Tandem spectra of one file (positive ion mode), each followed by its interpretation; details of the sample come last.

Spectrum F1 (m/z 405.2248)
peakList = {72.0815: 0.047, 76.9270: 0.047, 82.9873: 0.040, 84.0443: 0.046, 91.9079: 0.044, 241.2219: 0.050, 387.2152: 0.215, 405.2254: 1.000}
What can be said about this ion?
Tentative composition C21H34NaO6+. tR 2.3 min.

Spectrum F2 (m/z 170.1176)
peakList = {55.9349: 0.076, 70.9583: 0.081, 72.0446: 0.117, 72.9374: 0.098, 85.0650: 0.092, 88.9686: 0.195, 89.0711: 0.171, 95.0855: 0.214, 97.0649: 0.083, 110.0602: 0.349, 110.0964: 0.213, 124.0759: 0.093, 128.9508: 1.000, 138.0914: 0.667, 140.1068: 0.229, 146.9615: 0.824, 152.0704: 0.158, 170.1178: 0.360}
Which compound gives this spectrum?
Ion C9H16NO2+, likely [M+H]+ of C9H15NO2; structure open. tR 2.2 min.

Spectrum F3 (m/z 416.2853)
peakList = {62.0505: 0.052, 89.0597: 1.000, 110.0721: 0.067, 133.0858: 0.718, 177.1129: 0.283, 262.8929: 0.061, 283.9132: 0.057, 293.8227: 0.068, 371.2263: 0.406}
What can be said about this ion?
Ion C18H42NO9+, likely [M+NH4]+ of C18H38O9; structure open. Likely class: Organooxygen compounds. Confidence 0.82. tR 2.5 min.
Ranked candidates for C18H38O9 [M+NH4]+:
3,6,9,12,15,18,21,24-octaoxahexacosan-1-ol, CCOCCOCCOCCOCCOCCOCCOCCOCCO 0.41
other 0.59
Peaks:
371.2263: C16H35O9+ (C2H7N lost)
177.1129: C8H17O4+
133.0858: C6H13O3+
89.0597: C4H9O2+

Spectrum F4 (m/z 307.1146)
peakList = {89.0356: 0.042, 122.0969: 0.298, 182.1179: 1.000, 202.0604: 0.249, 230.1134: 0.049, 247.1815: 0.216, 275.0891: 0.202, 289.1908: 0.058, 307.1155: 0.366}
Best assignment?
Tentative composition C14H20NaO6+. A better scan would help confirm this. Some main peaks are unassigned, so the spectrum may be mixed. tR 2.5 min.

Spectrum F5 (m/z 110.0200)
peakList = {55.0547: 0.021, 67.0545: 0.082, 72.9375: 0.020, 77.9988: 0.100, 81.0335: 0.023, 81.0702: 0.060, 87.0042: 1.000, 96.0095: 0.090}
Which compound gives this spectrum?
Likely magnesium adduct ion: MgC2H4N3O+. A better scan would help confirm this. Confidence 0.90. tR 2.3 min.

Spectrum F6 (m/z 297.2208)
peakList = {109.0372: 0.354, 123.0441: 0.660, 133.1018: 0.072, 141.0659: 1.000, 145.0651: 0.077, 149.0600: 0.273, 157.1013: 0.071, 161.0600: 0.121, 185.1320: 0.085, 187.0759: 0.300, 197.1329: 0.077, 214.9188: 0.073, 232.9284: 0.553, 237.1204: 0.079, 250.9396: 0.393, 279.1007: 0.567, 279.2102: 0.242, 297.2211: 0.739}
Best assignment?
Tentative composition C21H29O+. A better scan would help confirm this. Some main peaks are unassigned, so the spectrum may be mixed. tR 2.6 min.

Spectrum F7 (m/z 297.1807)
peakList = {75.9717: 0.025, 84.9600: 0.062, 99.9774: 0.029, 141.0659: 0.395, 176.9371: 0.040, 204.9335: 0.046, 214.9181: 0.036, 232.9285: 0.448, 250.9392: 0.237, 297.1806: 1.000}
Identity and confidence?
Likely inorganic or metal-containing ion. A better scan would help confirm this. Confidence 0.69. tR 2.3 min.

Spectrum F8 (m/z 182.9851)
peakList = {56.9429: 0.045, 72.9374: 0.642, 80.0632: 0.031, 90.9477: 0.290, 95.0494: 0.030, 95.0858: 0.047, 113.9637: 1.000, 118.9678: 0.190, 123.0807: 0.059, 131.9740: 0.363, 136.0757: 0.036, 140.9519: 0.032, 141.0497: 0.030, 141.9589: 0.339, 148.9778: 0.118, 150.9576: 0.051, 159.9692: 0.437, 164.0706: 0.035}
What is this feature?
Likely inorganic or metal-containing ion. Confidence 0.80. tR 2.6 min.

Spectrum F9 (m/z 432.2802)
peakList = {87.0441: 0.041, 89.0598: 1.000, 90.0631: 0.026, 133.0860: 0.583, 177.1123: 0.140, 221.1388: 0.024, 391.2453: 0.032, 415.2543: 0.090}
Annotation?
[M+NH4]+ of C18H38O10, probably Nonaethylene glycol, OCCOCCOCCOCCOCCOCCOCCOCCOCCO. Likely class: Organooxygen compounds. Confidence 0.88. tR 2.6 min.
Ranked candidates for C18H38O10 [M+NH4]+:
Nonaethylene glycol, OCCOCCOCCOCCOCCOCCOCCOCCOCCO 0.88
other 0.12
Peaks:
415.2543: C18H39O10+ (NH3 lost)
177.1123: C8H17O4+ from *CCOCCOCCOCCO
133.0860: C6H13O3+ from *CCOCCOCCO
89.0598: C4H9O2+ from *CCOCCO
87.0441: C4H7O2+

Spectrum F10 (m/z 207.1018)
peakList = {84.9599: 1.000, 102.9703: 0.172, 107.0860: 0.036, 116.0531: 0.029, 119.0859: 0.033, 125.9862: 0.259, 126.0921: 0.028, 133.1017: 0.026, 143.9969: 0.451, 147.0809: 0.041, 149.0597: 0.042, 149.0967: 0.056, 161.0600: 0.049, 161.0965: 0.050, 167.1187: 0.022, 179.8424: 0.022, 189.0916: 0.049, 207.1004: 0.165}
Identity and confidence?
Likely calcium adduct ion: CaC6H19N2O3+. Confidence 0.75. tR 2.6 min.

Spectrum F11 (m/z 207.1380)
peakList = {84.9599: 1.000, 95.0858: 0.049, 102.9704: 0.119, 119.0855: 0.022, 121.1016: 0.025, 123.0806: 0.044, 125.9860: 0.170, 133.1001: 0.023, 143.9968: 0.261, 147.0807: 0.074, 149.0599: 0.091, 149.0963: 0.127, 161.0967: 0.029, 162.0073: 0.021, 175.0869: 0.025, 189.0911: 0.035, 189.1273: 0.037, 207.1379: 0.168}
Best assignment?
Composition C13H19O2+; not identified further. A better scan would help confirm this. Some main peaks are unassigned, so the spectrum may be mixed. tR 2.4 min.

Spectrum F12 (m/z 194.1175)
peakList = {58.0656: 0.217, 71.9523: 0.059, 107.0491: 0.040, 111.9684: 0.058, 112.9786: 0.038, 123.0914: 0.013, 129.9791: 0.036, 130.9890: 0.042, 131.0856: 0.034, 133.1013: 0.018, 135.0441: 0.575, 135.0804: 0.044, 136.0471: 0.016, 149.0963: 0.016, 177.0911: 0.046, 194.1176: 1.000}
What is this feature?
Ion C11H16NO2+, likely [M]+ of C11H16NO2; structure open. Confidence 0.79. tR 2.6 min.
Ranked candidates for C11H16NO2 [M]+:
(4-carboxyphenyl)methyl-trimethylazanium, C[N+](C)(C)Cc1ccc(C(=O)O)cc1 0.48
(3-carboxyphenyl)methyl-trimethylazanium, C[N+](C)(C)Cc1cccc(C(=O)O)c1 0.03
other 0.49
Peaks:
194.1176: C11H16NO2+ (precursor)
177.0911: C11H13O2+ (NH3 lost)
135.0804: C9H11O+ (C2H5NO lost)
135.0441: C8H7O2+ (C3H9N lost)
131.0856: C10H11+ (CH5NO2 lost)
107.0491: C7H7O+ (C4H9NO lost)
58.0656: C3H8N+

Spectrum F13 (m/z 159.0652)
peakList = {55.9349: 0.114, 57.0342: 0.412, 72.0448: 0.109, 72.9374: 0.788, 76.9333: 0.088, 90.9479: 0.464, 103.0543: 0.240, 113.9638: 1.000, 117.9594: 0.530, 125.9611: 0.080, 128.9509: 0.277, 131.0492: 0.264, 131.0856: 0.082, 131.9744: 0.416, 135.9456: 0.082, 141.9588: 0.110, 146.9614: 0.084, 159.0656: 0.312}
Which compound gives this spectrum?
Tentative composition C7H11O4+. A better scan would help confirm this. Some main peaks are unassigned, so the spectrum may be mixed. tR 2.3 min.

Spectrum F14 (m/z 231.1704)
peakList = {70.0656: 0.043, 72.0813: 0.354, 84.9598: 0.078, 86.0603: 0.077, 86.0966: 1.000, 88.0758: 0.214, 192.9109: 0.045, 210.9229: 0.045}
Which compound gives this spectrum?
Ion C11H23N2O3+, likely [M+H]+ of C11H22N2O3; structure open. Likely class: Carboxylic acids and derivatives. Confidence 0.96. tR 2.6 min.
Ranked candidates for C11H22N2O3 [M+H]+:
Valylleucine, CC(C)CC(NC(=O)C(N)C(C)C)C(=O)O 0.18
ValylIsoleucine, CCC(C)C(NC(=O)C(N)C(C)C)C(=O)O 0.08
other 0.74
Peaks:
88.0758: C4H10NO+
86.0966: C5H12N+
86.0603: C4H8NO+
72.0813: C4H10N+
70.0656: C4H8N+

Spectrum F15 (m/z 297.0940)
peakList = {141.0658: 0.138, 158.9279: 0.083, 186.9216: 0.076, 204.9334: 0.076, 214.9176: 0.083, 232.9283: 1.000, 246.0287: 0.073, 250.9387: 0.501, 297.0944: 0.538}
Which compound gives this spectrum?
Likely inorganic or metal-containing ion. Confidence 0.80. tR 2.3 min.

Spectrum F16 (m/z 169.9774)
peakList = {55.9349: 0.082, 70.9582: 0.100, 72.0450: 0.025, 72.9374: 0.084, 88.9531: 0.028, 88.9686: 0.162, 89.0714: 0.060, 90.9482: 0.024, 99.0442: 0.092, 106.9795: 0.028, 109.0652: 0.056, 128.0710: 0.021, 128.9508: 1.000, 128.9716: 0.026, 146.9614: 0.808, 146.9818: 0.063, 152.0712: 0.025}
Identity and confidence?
Likely inorganic or metal-containing ion. Confidence 0.80. tR 2.3 min.

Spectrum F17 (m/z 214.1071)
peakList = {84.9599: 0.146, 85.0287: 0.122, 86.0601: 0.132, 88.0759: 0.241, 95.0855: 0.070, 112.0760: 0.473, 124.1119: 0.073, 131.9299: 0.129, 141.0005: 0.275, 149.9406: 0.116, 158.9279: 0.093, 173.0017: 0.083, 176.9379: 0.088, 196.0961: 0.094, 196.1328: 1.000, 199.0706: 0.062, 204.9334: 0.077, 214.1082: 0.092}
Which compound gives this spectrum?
Composition C10H16NO4+; not identified further. A better scan would help confirm this. tR 2.6 min.

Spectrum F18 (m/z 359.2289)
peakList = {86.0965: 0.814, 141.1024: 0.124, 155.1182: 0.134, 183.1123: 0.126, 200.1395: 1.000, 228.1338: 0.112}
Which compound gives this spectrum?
[M+H]+ of C16H30N4O5; a weak lead is Asn-Ile-Leu, CCC(C)C(NC(=O)C(N)CC(N)=O)C(=O)NC(CC(C)C)C(=O)O or something close to it. Likely class: Polypeptides. Confidence 0.52. tR 2.6 min.
Peaks:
228.1338: C10H18N3O3+
200.1395: C9H18N3O2+
183.1123: C9H15N2O2+
155.1182: C8H15N2O+
141.1024: C7H13N2O+
86.0965: C5H12N+

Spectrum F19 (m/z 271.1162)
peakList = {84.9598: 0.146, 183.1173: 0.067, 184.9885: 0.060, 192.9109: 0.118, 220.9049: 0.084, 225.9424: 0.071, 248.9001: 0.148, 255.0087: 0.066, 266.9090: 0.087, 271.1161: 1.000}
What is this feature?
Likely inorganic or metal-containing ion. A better scan would help confirm this. Confidence 0.73. tR 2.4 min.

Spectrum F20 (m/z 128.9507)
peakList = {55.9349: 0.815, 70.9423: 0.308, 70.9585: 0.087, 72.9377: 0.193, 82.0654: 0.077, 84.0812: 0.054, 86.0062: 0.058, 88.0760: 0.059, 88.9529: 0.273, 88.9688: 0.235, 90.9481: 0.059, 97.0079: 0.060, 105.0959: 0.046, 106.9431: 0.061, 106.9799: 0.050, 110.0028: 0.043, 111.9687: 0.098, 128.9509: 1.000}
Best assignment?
Likely inorganic or metal-containing ion. Confidence 0.80. tR 2.2 min.

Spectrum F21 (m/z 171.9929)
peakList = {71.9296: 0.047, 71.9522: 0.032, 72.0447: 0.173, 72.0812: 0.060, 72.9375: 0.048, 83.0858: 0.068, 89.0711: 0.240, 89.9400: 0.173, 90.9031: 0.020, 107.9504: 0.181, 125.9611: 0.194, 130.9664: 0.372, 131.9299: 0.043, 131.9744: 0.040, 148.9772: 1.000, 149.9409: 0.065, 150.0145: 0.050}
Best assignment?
Likely inorganic or metal-containing ion. Confidence 0.80. tR 2.3 min.

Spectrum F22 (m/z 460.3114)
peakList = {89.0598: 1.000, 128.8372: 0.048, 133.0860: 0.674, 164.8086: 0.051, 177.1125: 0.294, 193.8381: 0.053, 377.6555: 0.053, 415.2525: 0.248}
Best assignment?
[M+NH4]+ of C20H42O10; best candidate, uncertain: PEG-10EO, CCOCCOCCOCCOCCOCCOCCOCCOCCOCCO. Likely class: Organooxygen compounds. Confidence 0.53. tR 2.6 min.
Ranked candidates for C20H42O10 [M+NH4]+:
PEG-10EO, CCOCCOCCOCCOCCOCCOCCOCCOCCOCCO 0.53
other 0.47
Peaks:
415.2525: C18H39O10+ (C2H7N lost)
177.1125: C8H17O4+
133.0860: C6H13O3+
89.0598: C4H9O2+

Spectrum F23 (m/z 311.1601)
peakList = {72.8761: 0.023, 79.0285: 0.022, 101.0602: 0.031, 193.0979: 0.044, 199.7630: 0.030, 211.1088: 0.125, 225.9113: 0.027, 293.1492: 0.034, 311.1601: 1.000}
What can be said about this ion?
Ion C15H23N2O5+, likely [M+H]+ of C15H22N2O5; structure open. A better scan would help confirm this. Confidence 0.82. tR 2.3 min.
Peaks:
311.1601: C15H23N2O5+ (precursor)
293.1492: C15H21N2O4+ (H2O lost)
211.1088: C10H15N2O3+
193.0979: C10H13N2O2+
101.0602: C5H9O2+
79.0285: C4H3N2+

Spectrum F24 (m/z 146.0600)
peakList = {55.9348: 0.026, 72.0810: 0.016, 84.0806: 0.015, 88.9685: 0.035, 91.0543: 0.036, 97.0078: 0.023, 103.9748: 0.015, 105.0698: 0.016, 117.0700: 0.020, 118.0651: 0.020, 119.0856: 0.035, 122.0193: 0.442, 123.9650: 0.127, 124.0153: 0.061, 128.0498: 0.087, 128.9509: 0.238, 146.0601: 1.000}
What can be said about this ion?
Tentative composition C9H8NO+. tR 2.3 min.

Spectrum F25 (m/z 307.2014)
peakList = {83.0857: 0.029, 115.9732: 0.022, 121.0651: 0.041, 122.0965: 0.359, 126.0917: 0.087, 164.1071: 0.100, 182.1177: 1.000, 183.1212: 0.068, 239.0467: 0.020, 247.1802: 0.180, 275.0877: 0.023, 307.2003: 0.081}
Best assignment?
Ion C17H27N2O3+, likely [M+H]+ of C17H26N2O3; structure open. Confidence 0.79. tR 2.6 min.
Peaks:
307.2003: C17H27N2O3+ (precursor)
247.1802: C15H23N2O+ (C2H4O2 lost)
182.1177: C10H16NO2+
164.1071: C10H14NO+
126.0917: C7H12NO+
122.0965: C8H12N+
121.0651: C8H9O+

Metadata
Sample origin: Rattus norvegicus
Instrument: Q Exactive
Preparation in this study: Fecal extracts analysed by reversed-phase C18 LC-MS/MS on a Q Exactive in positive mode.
Sample: treatment: prebiotic diet; material: feces; setting: normal light-dark cycle
Title: ONR Primary - Rat - fecal
Repository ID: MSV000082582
